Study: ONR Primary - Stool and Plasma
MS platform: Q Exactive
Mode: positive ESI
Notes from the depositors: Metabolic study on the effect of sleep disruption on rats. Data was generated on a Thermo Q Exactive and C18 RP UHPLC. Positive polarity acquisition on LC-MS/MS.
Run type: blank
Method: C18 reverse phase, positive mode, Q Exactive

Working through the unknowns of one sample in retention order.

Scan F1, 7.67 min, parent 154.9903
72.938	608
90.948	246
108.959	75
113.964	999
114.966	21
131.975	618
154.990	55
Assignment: Reads as inorganic or metal-containing ion. (p = 0.80)

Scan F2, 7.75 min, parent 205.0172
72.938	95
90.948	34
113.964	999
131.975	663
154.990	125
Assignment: Reads as inorganic or metal-containing ion. (p = 0.80)

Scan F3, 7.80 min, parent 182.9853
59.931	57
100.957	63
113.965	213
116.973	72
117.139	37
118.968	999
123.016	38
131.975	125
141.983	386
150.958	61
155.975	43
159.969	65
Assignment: Reads as inorganic or metal-containing ion. (p = 0.80)

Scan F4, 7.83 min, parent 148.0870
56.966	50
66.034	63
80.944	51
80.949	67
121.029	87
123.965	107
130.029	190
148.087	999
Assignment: Best ion formula, uncertain: C8H10N3+. This scan alone may not settle the call.

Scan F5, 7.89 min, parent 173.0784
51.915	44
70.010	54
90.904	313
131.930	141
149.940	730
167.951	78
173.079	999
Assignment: Best ion formula, uncertain: C6H14NaO4+. Much of the strong signal is not assigned to this ion.

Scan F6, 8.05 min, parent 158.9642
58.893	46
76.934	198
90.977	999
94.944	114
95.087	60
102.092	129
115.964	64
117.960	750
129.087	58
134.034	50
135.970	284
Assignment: Reads as inorganic or metal-containing ion. (p = 0.80)

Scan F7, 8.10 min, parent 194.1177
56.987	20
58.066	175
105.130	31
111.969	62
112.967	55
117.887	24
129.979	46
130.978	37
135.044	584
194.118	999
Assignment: Losses from the precursor: C3H9N to 135.044. Composition C11H16NO2+; not identified further. This scan alone may not settle the call. (p = 0.97).
Candidates for C11H16NO2 [M]+, with the chance of each: (4-carboxyphenyl)methyl-trimethylazanium, C[N+](C)(C)Cc1ccc(C(=O)O)cc1 (0.47); something else (0.53)

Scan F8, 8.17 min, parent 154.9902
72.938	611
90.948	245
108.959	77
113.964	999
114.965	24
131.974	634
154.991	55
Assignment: Reads as inorganic or metal-containing ion. (p = 0.80)

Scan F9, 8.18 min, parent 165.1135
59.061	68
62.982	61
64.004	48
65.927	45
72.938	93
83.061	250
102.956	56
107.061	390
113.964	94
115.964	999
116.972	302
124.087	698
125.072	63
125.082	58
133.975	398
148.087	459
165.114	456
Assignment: Losses from the precursor: NH3 to 148.087. Best ion formula, uncertain: C8H13N4+. (p = 0.88)

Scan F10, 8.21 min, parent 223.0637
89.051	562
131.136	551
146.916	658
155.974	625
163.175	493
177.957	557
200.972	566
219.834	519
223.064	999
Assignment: Reads as inorganic or metal-containing ion. This scan alone may not settle the call. (p = 0.78)

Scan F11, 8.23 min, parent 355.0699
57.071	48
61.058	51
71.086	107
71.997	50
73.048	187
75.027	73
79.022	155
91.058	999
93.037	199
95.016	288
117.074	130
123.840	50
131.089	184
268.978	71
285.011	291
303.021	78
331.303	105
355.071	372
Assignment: Reads as siloxane background ion. This scan alone may not settle the call. (p = 0.93)

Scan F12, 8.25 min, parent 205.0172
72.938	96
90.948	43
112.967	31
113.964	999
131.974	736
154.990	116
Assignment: Reads as inorganic or metal-containing ion. (p = 0.80)

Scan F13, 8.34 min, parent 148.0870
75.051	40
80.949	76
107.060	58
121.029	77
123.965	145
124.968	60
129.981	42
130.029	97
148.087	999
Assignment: Best ion formula, uncertain: C8H10N3+.

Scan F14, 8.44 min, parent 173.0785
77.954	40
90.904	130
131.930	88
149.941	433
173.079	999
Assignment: Reads as inorganic or metal-containing ion. This scan alone may not settle the call. (p = 0.78)

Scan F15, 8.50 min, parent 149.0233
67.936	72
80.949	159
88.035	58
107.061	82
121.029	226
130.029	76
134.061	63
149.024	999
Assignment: Losses from the precursor: CO to 121.029. Best ion formula, uncertain: C8H5O3+.

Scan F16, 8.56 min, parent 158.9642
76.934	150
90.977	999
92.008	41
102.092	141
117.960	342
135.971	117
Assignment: Reads as inorganic or metal-containing ion. (p = 0.80)

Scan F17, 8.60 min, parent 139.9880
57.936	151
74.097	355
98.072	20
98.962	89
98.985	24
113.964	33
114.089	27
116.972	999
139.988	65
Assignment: Reads as inorganic or metal-containing ion. This scan alone may not settle the call. (p = 0.78)

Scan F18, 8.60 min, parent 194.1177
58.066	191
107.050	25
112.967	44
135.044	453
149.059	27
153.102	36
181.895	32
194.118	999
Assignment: Losses from the precursor: C3H9N to 135.044. Assigned ions: 135.044 C8H7O2+, 58.066 C3H8N+. Tentatively (4-carboxyphenyl)methyl-trimethylazanium, C[N+](C)(C)Cc1ccc(C(=O)O)cc1 (C11H16NO2, [M]+). (p = 0.57).
Candidates for C11H16NO2 [M]+, with the chance of each: (4-carboxyphenyl)methyl-trimethylazanium, C[N+](C)(C)Cc1ccc(C(=O)O)cc1 (0.57); (3-carboxyphenyl)methyl-trimethylazanium, C[N+](C)(C)Cc1cccc(C(=O)O)c1 (0.06); something else (0.37)

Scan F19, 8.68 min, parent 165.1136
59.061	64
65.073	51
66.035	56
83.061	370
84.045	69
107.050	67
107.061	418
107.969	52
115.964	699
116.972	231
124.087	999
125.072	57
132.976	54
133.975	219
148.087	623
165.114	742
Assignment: Losses from the precursor: NH3 to 148.087. Best ion formula, uncertain: C8H13N4+. (p = 0.88)
